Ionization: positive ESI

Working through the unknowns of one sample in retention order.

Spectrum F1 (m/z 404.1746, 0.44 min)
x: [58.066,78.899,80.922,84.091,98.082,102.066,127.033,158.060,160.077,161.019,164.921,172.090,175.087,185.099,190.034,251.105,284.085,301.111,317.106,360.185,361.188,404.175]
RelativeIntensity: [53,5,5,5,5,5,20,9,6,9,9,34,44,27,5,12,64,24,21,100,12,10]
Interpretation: Mass differences fit CO2 to 360.185. By mass alone: 58.066 C3H8N+.

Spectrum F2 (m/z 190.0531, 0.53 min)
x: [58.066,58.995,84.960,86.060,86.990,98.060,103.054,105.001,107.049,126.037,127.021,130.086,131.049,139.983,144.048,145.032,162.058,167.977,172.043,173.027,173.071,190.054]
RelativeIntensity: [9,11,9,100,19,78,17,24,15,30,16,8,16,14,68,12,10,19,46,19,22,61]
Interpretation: [M+H-H2O]+ of C7H13NO4S; best candidate, uncertain: 4-[[(1R)-1-carboxy-2-sulfanylethyl]amino]butanoic acid, O=C(O)CCCNC(CS)C(=O)O. Likely class: Carboxylic acids and derivatives.
Ranked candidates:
- 4-[[(1R)-1-carboxy-2-sulfanylethyl]amino]butanoic acid, O=C(O)CCCNC(CS)C(=O)O as [M+H-H2O]+, p=0.54
- 2-propanoyl-1,3-thiazolidine-4-carboxylic acid, CCC(=O)C1NC(C(=O)O)CS1 as [M+H]+, p=0.05
- something else, p=0.41

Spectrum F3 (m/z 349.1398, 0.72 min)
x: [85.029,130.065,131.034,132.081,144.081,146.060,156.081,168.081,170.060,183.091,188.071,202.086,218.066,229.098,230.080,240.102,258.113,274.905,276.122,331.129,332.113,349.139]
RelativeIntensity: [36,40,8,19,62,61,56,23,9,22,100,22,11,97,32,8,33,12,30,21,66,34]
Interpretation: Likely formula C17H20N2O6 ([M+H]+, ion C17H21N2O6+).

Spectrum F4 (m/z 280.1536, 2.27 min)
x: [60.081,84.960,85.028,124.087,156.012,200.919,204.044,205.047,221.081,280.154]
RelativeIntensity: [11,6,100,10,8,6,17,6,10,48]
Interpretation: Best ion formula, uncertain: C15H22NO4+.

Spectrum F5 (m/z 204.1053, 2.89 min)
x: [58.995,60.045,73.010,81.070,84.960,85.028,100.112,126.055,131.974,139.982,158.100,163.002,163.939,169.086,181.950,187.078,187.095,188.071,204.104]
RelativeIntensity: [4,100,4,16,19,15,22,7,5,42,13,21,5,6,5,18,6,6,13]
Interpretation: Likely formula C9H17NO2S ([M+H]+, ion C9H18NO2S+). This scan alone may not settle the call.
Ranked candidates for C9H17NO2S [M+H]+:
- 2-pentyl-1,3-thiazolidine-4-carboxylic acid, CCCCCC1NC(C(=O)O)CS1, p=0.41
- 2-pentan-2-yl-1,3-thiazolidine-4-carboxylic acid, CCCC(C)C1NC(C(=O)O)CS1, p=0.05
- something else, p=0.54

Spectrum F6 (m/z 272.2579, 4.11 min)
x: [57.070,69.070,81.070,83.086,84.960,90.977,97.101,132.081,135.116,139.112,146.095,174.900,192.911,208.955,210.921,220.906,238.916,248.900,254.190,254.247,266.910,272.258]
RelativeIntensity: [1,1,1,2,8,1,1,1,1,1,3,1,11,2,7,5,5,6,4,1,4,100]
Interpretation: Best ion formula, uncertain: C16H34NO2+. Another ion of the same compound would help confirm this.

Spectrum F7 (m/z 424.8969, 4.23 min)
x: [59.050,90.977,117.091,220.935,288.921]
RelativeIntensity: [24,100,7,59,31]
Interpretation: By mass alone: 117.091 C6H13O2+, 59.050 C3H7O+.

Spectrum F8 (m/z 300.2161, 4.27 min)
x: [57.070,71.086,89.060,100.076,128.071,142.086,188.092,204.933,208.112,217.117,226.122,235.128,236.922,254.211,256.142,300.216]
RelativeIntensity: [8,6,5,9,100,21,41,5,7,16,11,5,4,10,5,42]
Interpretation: Best ion formula, uncertain: C16H30NO4+. This scan alone may not settle the call.
Ranked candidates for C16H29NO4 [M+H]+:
- 4-(2-ethylhexoxy)-4-oxo-2-pyrrolidin-1-ylbutanoic acid, CCCCC(CC)COC(=O)CC(C(=O)O)N1CCCC1, p=0.14
- CCCCC(CC)COC(=O)CCN1CCCC1C(=O)O (in silico), p=0.05
- something else, p=0.81

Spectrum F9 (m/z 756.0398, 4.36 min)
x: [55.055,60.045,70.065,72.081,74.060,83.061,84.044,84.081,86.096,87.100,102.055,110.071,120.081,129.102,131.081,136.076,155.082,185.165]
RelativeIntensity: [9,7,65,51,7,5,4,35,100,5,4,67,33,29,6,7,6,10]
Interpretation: By mass alone: 129.102 C6H13N2O+, 120.081 C8H10N+, 110.071 C5H8N3+, 86.096 C5H12N+, 84.081 C5H10N+, 72.081 C4H10N+, 70.065 C4H8N+, 55.055 C4H7+.

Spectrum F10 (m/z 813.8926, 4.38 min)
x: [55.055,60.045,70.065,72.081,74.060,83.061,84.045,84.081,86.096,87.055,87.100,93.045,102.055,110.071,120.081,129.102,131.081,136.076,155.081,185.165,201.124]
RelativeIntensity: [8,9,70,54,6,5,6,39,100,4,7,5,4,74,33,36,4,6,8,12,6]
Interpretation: By mass alone: 129.102 C6H13N2O+, 120.081 C8H10N+, 110.071 C5H8N3+, 86.096 C5H12N+, 84.081 C5H10N+, 72.081 C4H10N+, 70.065 C4H8N+, 60.045 C2H6NO+.

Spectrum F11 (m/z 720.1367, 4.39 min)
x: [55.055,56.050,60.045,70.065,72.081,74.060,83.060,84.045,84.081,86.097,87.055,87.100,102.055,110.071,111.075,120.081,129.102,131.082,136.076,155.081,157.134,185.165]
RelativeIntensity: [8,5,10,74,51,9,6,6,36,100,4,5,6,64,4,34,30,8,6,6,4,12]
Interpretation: By mass alone: 129.102 C6H13N2O+, 120.081 C8H10N+, 110.071 C5H8N3+, 86.097 C5H12N+, 84.081 C5H10N+, 72.081 C4H10N+, 70.065 C4H8N+, 60.045 C2H6NO+.

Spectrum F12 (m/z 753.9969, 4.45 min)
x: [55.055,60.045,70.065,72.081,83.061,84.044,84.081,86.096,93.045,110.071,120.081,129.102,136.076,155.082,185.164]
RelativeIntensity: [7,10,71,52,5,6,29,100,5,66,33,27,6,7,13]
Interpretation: By mass alone: 129.102 C6H13N2O+, 120.081 C8H10N+, 110.071 C5H8N3+, 86.096 C5H12N+, 84.081 C5H10N+, 72.081 C4H10N+, 70.065 C4H8N+, 60.045 C2H6NO+.

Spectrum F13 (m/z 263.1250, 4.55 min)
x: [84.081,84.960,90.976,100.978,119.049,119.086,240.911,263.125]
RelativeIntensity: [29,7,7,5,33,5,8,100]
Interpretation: By mass alone: 119.086 C9H11+, 84.081 C5H10N+.

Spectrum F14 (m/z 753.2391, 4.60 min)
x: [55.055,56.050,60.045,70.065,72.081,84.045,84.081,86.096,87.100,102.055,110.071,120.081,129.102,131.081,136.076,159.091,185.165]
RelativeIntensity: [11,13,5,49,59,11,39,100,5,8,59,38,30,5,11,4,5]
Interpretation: By mass alone: 129.102 C6H13N2O+, 120.081 C8H10N+, 110.071 C5H8N3+, 86.096 C5H12N+, 84.081 C5H10N+, 72.081 C4H10N+, 70.065 C4H8N+, 56.050 C3H6N+.

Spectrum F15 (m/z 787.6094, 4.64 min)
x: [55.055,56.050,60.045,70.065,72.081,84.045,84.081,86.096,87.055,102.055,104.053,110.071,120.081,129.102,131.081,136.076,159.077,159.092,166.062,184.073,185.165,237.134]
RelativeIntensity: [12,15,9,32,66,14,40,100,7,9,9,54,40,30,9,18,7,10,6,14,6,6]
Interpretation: By mass alone: 136.076 C8H10NO+, 129.102 C6H13N2O+, 120.081 C8H10N+, 110.071 C5H8N3+, 86.096 C5H12N+, 84.081 C5H10N+, 72.081 C4H10N+, 70.065 C4H8N+.

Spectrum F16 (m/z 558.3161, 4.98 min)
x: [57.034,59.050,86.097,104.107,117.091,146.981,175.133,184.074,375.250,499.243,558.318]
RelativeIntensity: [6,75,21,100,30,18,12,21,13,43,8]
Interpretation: Likely formula C26H50NO8P ([M+Na]+, ion C26H50NNaO8P+). This scan alone may not settle the call.

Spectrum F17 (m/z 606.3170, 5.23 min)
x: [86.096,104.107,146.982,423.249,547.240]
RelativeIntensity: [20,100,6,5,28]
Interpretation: Tentatively the lipid LPC 22:6;O (C30H50NO8P, [M+Na]+).

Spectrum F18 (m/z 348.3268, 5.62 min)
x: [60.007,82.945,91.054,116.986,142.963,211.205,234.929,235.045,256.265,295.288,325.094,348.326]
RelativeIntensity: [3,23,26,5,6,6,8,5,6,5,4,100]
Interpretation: Best ion formula, uncertain: C23H42NO+. This scan alone may not settle the call.

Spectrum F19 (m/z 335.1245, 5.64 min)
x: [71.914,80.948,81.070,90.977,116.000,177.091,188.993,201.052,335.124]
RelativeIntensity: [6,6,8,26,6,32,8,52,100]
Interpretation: Best ion formula, uncertain: C19H20NaO4+. This scan alone may not settle the call.

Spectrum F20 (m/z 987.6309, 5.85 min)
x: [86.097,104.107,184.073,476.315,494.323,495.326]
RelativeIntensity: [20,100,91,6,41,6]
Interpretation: By mass alone: 104.107 C5H14NO+, 86.097 C5H12N+.

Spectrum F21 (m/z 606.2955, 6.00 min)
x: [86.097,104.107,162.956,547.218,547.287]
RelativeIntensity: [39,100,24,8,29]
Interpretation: Tentatively the lipid LPC 22:6 (C30H50NO7P, [M+K]+). Another ion of the same compound would help confirm this.

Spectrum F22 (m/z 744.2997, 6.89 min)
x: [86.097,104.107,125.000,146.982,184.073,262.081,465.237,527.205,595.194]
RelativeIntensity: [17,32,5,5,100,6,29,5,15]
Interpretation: By mass alone: 104.107 C5H14NO+, 86.097 C5H12N+.

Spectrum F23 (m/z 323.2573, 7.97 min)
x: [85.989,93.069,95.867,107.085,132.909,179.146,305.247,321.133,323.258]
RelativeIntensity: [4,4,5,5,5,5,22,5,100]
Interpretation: Best ion formula, uncertain: C20H35O3+.
